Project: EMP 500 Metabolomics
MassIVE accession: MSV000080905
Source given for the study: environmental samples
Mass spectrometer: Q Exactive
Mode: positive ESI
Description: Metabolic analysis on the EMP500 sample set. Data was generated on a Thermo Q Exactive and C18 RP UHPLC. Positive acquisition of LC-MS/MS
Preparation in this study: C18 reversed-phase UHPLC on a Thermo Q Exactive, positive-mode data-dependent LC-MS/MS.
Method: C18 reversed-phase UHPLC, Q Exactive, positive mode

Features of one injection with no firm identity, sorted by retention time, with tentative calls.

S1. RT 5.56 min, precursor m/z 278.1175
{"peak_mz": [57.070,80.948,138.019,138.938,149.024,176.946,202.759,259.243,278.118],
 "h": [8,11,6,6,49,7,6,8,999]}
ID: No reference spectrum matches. Formula candidates: C10H20N3O4S+ 0.09. By mass alone: 57.070 C4H9+.

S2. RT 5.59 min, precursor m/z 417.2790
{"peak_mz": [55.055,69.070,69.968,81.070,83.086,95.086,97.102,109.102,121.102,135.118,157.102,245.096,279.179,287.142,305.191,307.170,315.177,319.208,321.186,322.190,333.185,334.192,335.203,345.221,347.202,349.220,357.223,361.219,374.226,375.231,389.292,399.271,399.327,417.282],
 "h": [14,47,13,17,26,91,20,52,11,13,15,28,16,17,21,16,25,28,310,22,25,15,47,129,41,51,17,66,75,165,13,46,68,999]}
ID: Tentative composition C29H37O2+.
Fragment ions: 417.282 C29H37O2+ (precursor); 399.271 C29H35O+ (loss of H2O); 375.231 C26H31O2+ (loss of C3H6); 374.226 C26H30O2+•; 361.219 C25H29O2+ (loss of C4H8); 357.223 C26H29O+ (loss of C3H8O); 347.202 C24H27O2+ (loss of C5H10); 345.221 C25H29O+ (loss of C4H8O); 335.203 C23H27O2+ (loss of C6H10); 333.185 C23H25O2+ (loss of C6H12); 321.186 C22H25O2+ (loss of C7H12); 319.208 C23H27O+ (loss of C6H10O); 315.177 C23H23O+; 307.170 C21H23O2+; 305.191 C22H25O+; 287.142 C21H19O+; 245.096 C18H13O+; 157.102 C12H13+; 109.102 C8H13+; 97.102 C7H13+; 95.086 C7H11+; 83.086 C6H11+; 81.070 C6H9+; 69.070 C5H9+; 55.055 C4H7+

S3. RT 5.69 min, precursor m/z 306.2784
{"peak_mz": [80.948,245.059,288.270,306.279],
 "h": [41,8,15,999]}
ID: Tentative composition C20H36NO+.

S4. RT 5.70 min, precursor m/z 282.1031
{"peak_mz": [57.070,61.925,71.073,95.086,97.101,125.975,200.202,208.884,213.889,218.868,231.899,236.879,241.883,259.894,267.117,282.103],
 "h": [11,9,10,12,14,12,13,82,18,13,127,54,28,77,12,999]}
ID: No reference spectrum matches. No confident formula. By mass alone: 57.070 C4H9+.

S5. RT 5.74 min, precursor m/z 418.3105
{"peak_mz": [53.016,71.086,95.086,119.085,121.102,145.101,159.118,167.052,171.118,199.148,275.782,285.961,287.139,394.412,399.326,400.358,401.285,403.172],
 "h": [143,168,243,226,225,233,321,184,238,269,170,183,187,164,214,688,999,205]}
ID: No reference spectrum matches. No confident formula. Neutral losses: NH3 to 401.285. By mass alone: 159.118 C12H15+, 145.101 C11H13+, 121.102 C9H13+, 119.085 C9H11+, 95.086 C7H11+, 71.086 C5H11+.

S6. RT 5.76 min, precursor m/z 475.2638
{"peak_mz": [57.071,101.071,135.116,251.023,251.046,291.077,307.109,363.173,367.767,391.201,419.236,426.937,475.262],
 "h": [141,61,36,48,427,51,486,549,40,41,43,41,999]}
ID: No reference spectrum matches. No confident formula. By mass alone: 135.116 C10H15+, 101.071 C4H9N2O+, 57.071 C4H9+.

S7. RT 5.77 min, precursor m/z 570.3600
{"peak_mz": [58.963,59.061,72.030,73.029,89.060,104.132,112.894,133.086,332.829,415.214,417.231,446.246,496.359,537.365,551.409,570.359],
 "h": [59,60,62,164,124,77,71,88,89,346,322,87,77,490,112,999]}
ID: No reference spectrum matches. No confident formula. Neutral losses: C2H2O3 to 496.359. By mass alone: 89.060 C4H9O2+, 73.029 C3H5O2+, 59.061 C2H7N2+.

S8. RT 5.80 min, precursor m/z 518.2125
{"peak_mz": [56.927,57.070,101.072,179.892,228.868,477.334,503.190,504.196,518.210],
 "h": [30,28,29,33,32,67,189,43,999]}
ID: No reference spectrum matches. No confident formula. By mass alone: 101.072 C4H9N2O+, 57.070 C4H9+.

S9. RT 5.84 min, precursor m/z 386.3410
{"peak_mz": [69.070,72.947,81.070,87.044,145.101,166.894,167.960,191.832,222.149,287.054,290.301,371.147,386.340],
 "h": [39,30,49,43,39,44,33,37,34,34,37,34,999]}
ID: Tentative composition C26H44NO+. This scan alone may not settle the call.

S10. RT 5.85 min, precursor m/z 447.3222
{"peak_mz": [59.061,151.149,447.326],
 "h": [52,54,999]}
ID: Tentative composition C26H48KO3+. Another ion of the same compound would help confirm this.
Fragment ions: 447.326 C26H48KO3+ (precursor); 151.149 C11H19+

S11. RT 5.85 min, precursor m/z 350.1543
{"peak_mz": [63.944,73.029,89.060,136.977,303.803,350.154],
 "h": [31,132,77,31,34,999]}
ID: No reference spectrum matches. No confident formula. By mass alone: 89.060 C4H9O2+, 73.029 C3H5O2+.

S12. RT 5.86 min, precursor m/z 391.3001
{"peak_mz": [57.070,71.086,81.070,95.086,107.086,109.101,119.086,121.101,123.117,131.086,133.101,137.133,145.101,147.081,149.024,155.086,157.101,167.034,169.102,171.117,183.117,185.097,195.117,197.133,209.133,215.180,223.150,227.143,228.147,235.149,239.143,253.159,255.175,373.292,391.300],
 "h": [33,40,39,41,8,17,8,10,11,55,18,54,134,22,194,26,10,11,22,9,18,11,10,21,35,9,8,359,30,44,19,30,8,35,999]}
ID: Tentative composition C28H39O+.
Fragment ions: 391.300 C28H39O+ (precursor); 253.159 C18H21O+; 239.143 C17H19O+; 235.149 C18H19+; 227.143 C16H19O+; 209.133 C16H17+; 197.133 C15H17+; 183.117 C14H15+; 169.102 C13H13+; 155.086 C12H11+; 147.081 C10H11O+; 145.101 C11H13+; 137.133 C10H17+; 133.101 C10H13+; 131.086 C10H11+; 109.101 C8H13+; 95.086 C7H11+; 81.070 C6H9+; 71.086 C5H11+; 57.070 C4H9+

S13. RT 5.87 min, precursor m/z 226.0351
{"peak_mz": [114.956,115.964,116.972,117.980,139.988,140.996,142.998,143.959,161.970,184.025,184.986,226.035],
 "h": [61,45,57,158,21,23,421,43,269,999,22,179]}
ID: Likely inorganic or metal-containing ion. This scan alone may not settle the call.

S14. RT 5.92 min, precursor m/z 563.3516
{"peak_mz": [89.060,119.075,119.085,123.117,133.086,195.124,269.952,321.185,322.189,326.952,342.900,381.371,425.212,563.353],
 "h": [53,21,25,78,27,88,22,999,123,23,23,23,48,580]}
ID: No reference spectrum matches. Formula candidates: C32H52O6P+ 0.28. By mass alone: 123.117 C9H15+, 89.060 C4H9O2+.

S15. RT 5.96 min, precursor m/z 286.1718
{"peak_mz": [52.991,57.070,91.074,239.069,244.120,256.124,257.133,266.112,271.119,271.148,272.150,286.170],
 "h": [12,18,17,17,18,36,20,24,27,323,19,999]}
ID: Tentative composition C17H21FN3+.
Fragment ions: 286.170 C17H21FN3+ (precursor); 271.148 C16H18FN3+•; 256.124 C15H15FN3+ (loss of C2H6); 57.070 C4H9+

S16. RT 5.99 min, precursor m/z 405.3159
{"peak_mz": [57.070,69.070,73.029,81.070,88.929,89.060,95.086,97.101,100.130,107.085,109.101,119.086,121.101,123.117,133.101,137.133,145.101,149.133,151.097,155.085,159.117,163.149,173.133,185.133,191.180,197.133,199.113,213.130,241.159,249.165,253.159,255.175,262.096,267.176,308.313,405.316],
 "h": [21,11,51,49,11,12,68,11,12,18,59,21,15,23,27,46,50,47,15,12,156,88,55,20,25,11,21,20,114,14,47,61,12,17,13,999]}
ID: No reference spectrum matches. Formula candidates: C29H41O+ 0.75. Under C29H41O+: assigned ions: 267.176 C19H23O+, 255.175 C18H23O+, 253.159 C18H21O+, 249.165 C19H21+, 241.159 C17H21O+, 199.113 C14H15O+, 197.133 C15H17+, 191.180 C14H23+, 185.133 C14H17+, 173.133 C13H17+, 163.149 C12H19+, 159.117 C12H15+, 155.085 C12H11+, 149.133 C11H17+, 145.101 C11H13+, 137.133 C10H17+, 133.101 C10H13+, 123.117 C9H15+, 121.101 C9H13+, 119.086 C9H11+, 109.101 C8H13+, 107.085 C8H11+, 97.101 C7H13+, 95.086 C7H11+, 81.070 C6H9+, 69.070 C5H9+, 57.070 C4H9+.
